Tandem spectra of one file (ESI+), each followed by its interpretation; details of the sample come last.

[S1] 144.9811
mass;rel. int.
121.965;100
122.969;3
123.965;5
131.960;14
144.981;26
Reads as inorganic or metal-containing ion. Confidence 0.80. RT = 827 s

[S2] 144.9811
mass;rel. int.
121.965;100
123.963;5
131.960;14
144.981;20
Reads as inorganic or metal-containing ion. Confidence 0.80. RT = 828 s

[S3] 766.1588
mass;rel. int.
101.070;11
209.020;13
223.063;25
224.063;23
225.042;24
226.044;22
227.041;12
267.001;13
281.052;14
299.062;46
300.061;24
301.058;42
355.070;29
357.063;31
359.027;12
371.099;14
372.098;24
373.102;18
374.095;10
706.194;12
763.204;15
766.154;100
Fragments with one fitting formula: 101.070 C4H9N2O+. No confident formula. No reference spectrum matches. RT = 828 s

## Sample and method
Organism or sample type: Citrus sinensis
Mass spectrometer: maXis 4G
Strain: Valencia orange
Extract: ethanol
Material: leaf
Dataset: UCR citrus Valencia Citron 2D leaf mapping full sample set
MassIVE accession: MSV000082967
